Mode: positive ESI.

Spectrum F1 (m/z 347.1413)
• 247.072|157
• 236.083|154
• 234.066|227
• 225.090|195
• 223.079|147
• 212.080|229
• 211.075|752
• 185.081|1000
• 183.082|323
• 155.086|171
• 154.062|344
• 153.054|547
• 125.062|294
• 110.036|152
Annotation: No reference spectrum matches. No confident formula. By mass alone: 155.086 C12H11+. tR 2.3 min.

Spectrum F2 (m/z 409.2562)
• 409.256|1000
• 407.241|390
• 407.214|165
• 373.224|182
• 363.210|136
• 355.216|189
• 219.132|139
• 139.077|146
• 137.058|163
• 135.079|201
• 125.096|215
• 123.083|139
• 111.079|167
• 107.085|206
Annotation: Ion formula probably C23H37O6+. A better scan would help confirm this. tR 3.9 min.

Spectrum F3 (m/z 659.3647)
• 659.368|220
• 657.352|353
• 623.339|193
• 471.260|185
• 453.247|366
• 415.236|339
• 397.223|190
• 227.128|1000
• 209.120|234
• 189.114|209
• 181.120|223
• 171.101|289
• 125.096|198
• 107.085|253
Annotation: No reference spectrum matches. No confident formula. By mass alone: 107.085 C8H11+. tR 5.3 min.

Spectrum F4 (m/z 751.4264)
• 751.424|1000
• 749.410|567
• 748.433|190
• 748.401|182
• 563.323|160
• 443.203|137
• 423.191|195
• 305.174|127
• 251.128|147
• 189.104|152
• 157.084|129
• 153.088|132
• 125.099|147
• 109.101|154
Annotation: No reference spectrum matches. No confident formula. By mass alone: 109.101 C8H13+. tR 5.7 min.

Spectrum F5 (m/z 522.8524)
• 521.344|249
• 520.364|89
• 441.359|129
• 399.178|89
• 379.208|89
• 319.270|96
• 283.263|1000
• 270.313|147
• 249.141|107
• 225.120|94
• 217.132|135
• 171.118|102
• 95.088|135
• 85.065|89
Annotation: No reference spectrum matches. No confident formula. By mass alone: 85.065 C5H9O+. tR 7.3 min.

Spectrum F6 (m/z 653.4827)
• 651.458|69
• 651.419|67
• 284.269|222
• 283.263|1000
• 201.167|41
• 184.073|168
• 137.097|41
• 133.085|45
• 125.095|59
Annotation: Ion formula probably C34H69O11+. tR 7.5 min.
Chance of each structure for C34H68O11 [M+H]+: 0.22 CCCCCCCCCCCCCCCC(=O)OCCOCCOCCOCCOCCOCCOCCOCCOCCO | 0.78 not listed

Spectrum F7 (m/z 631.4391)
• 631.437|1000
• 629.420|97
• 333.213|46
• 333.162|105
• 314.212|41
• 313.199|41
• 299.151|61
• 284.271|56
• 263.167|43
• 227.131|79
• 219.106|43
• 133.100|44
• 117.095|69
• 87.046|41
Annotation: Ion formula probably C32H64NaO10+. This ion alone may not settle the call. tR 7.5 min.

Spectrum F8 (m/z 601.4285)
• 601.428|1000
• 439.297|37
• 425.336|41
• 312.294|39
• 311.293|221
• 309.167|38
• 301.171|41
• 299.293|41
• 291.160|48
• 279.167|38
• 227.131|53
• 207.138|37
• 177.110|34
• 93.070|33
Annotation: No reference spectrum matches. No confident formula. By mass alone: 93.070 C7H9+. tR 7.8 min.

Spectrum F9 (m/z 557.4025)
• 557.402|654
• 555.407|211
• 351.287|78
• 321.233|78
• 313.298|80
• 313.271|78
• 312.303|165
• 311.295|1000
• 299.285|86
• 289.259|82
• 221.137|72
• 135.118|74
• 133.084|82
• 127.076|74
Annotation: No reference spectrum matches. No confident formula. By mass alone: 127.076 C7H11O2+. tR 7.8 min.

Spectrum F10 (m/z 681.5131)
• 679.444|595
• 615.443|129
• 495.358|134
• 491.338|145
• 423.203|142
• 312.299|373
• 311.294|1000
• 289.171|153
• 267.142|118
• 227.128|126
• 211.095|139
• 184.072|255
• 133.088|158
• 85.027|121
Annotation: Ion formula probably C36H73O11+. This ion alone may not settle the call. tR 8.0 min.

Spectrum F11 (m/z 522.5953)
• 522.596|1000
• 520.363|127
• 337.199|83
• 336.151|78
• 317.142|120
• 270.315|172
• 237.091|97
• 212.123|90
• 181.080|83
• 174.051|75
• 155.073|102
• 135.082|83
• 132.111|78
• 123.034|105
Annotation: Composition C36H76N+; not identified further. A better scan would help confirm this. tR 8.2 min.

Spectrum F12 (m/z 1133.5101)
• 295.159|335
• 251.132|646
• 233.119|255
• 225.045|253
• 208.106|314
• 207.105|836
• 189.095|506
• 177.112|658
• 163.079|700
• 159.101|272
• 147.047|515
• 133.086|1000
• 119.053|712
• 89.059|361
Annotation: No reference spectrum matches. No confident formula. By mass alone: 89.059 C4H9O2+. Often a marker: 89.059 (polyethylene glycol unit); isomers are possible. tR 8.6 min.

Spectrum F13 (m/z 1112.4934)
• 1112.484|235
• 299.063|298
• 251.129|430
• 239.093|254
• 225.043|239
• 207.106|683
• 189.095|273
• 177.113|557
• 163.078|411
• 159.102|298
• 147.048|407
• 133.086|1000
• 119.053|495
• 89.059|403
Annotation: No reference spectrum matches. No confident formula. By mass alone: 159.102 C8H15O3+, 89.059 C4H9O2+. Often a marker: 89.059 (polyethylene glycol unit); isomers are possible. tR 8.6 min.

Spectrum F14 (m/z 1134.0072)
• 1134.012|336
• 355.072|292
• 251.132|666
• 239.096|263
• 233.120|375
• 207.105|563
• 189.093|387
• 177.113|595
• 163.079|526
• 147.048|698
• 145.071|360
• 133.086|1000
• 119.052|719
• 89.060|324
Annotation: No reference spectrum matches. No confident formula. By mass alone: 89.060 C4H9O2+. Often a marker: 89.060 (polyethylene glycol unit); isomers are possible. tR 8.7 min.

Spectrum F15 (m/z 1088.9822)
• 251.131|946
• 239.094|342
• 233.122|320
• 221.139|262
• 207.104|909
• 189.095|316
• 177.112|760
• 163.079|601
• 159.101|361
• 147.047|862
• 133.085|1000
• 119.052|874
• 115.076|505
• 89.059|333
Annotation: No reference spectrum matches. No confident formula. By mass alone: 115.076 C6H11O2+, 89.059 C4H9O2+. Often a marker: 89.059 (polyethylene glycol unit); isomers are possible. tR 8.7 min.

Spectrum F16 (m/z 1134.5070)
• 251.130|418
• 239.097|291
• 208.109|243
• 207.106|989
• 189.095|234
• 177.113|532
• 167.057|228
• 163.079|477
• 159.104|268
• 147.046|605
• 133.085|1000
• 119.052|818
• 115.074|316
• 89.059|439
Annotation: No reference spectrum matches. No confident formula. By mass alone: 89.059 C4H9O2+. Often a marker: 89.059 (polyethylene glycol unit); isomers are possible. tR 8.8 min.

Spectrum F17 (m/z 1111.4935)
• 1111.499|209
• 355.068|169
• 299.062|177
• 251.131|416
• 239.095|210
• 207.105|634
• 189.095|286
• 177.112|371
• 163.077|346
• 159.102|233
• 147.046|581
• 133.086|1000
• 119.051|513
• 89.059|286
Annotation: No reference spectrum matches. No confident formula. By mass alone: 159.102 C8H15O3+, 89.059 C4H9O2+. Often a marker: 89.059 (polyethylene glycol unit); isomers are possible. tR 8.9 min.

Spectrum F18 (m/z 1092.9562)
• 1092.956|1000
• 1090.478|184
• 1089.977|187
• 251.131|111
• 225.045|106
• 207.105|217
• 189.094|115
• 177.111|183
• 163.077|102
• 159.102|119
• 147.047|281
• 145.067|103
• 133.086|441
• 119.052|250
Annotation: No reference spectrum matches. No confident formula. By mass alone: 159.102 C8H15O3+. tR 8.9 min.

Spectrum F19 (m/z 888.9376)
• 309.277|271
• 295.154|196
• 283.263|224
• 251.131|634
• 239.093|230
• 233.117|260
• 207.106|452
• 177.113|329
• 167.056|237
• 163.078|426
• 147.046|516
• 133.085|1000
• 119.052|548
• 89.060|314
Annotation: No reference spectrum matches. No confident formula. By mass alone: 89.060 C4H9O2+. Often a marker: 89.060 (polyethylene glycol unit); isomers are possible. tR 8.9 min.

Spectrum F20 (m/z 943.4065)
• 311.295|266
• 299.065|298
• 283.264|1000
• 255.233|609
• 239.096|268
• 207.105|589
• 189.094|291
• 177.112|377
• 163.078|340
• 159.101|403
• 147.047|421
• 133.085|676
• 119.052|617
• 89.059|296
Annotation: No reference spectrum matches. No confident formula. By mass alone: 89.059 C4H9O2+. Often a marker: 89.059 (polyethylene glycol unit); isomers are possible. tR 9.0 min.

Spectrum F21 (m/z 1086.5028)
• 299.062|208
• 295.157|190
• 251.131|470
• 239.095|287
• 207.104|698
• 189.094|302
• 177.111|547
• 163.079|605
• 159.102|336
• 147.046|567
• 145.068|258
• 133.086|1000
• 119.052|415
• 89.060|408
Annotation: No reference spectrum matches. No confident formula. By mass alone: 159.102 C8H15O3+, 89.060 C4H9O2+. Often a marker: 89.060 (polyethylene glycol unit); isomers are possible. tR 9.2 min.

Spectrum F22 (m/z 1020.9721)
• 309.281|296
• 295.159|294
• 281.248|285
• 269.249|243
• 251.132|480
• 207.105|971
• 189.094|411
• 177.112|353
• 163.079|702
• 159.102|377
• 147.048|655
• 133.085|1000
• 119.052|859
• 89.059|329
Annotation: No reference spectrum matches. No confident formula. By mass alone: 89.059 C4H9O2+. Often a marker: 89.059 (polyethylene glycol unit); isomers are possible. tR 9.3 min.

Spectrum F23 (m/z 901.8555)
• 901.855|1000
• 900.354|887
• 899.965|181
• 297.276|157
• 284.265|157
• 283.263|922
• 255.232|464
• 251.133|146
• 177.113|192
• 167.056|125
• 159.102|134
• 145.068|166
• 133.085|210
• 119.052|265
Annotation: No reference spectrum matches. No confident formula. By mass alone: 159.102 C8H15O3+. tR 9.3 min.

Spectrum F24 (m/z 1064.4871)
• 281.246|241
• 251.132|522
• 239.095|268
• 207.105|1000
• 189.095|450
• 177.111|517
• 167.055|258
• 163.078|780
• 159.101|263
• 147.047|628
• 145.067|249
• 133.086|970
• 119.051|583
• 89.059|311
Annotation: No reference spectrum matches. No confident formula. By mass alone: 89.059 C4H9O2+. Often a marker: 89.059 (polyethylene glycol unit); isomers are possible. tR 9.3 min.

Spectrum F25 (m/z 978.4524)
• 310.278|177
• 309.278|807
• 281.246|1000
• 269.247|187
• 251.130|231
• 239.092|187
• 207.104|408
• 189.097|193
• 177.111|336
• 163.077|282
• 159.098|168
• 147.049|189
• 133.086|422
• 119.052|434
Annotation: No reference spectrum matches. No confident formula. tR 9.4 min.

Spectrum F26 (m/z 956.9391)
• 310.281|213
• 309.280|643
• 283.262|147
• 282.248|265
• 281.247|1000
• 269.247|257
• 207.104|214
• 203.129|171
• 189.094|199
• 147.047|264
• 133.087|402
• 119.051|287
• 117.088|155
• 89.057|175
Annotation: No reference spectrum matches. No confident formula. tR 9.4 min.

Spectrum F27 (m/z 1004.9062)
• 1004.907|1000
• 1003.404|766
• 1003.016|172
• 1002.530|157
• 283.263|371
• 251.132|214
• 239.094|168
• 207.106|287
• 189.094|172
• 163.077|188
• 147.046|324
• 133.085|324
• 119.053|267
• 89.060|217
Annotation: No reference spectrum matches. No confident formula. By mass alone: 89.060 C4H9O2+. Often a marker: 89.060 (polyethylene glycol unit); isomers are possible. tR 9.4 min.

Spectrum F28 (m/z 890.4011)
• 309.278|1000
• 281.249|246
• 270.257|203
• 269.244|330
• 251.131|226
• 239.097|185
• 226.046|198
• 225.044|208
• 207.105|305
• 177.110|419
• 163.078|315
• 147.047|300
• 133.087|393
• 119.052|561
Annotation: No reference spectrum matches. No confident formula. tR 9.5 min.

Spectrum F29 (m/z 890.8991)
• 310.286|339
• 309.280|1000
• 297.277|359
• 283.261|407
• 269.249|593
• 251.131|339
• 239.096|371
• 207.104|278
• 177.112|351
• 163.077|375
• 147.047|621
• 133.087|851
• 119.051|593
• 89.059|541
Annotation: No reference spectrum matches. No confident formula. By mass alone: 89.059 C4H9O2+. Often a marker: 89.059 (polyethylene glycol unit); isomers are possible. tR 9.5 min.

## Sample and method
Organism or sample type: Homo sapiens
Instrument: maXis
Sample metadata: method: reverse phase C18, ESI positive, maXis Impact HD; material: face skin swab; clinical group: transplant recipients, chronic illness; side: Right; treatment: immunosuppressant therapy after organ transplant; extract: methanol 100%; time: lab visit
Study: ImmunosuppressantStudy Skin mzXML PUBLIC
